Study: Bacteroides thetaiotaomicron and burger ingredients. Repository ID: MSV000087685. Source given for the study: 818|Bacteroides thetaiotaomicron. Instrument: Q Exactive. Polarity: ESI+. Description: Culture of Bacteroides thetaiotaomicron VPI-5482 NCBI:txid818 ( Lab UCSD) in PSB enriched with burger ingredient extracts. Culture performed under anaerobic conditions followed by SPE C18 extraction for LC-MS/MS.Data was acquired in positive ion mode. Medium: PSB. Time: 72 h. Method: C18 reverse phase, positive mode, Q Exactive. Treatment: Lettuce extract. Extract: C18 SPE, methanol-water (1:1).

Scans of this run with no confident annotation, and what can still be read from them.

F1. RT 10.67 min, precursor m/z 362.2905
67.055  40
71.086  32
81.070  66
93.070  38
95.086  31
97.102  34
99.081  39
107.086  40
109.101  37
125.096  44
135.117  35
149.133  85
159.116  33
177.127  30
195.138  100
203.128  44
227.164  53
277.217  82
C19H40NO5+; most likely C19H36O5 as [M+NH4]+. No structure assigned. Class: Fatty Acyls. (p = 0.98)

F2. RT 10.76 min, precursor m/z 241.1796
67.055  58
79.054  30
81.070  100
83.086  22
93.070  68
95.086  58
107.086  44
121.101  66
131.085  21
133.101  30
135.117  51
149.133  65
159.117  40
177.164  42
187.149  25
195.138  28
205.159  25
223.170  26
Neutral losses: H2O to 223.170, 2 H2O to 205.159, C2H6O to 195.138, CH2O2 + H2O to 177.164. A weak lead: FA 12:2;O ethyl ester, C14H24O3, [M+H]+. (p = 0.56)

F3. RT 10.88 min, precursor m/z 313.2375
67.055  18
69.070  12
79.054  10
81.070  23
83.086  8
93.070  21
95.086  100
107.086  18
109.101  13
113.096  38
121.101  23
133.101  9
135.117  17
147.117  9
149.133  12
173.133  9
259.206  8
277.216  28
Neutral losses: 2 H2O to 277.216. A weak lead: FA 18:1;O3, C18H34O5, [M+H-H2O]+. (p = 0.51)

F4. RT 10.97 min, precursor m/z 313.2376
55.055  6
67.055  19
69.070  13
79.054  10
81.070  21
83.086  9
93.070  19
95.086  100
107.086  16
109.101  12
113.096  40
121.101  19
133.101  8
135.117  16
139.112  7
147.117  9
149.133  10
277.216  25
Neutral losses: 2 H2O to 277.216. A weak lead: FA 18:1;O3, C18H34O5, [M+H-H2O]+. (p = 0.51)

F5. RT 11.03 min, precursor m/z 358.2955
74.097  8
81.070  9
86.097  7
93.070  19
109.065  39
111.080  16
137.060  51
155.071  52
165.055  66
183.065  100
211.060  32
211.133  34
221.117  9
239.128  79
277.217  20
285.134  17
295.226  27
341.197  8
Ion formula probably C20H40NO4+.

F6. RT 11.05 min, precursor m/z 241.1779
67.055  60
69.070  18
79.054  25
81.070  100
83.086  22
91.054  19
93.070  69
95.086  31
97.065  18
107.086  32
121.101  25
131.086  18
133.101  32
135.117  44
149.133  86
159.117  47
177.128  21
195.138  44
Ion formula probably C12H26NaO3+. This spectrum alone may not be enough to confirm it. (p = 0.66)

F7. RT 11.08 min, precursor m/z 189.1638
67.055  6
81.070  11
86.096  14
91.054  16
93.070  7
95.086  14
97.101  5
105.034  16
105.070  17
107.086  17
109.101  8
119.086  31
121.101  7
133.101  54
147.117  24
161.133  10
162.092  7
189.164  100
Neutral losses: C2H4 to 161.133, C3H6 to 147.117, C4H8 to 133.101, C5H8 to 121.101. Fragments with one fitting formula: 147.117 C11H15+, 133.101 C10H13+, 119.086 C9H11+.

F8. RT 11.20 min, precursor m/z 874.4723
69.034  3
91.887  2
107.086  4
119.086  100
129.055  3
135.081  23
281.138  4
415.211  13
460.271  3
Fragments with one fitting formula: 135.081 C9H11O+, 119.086 C9H11+.
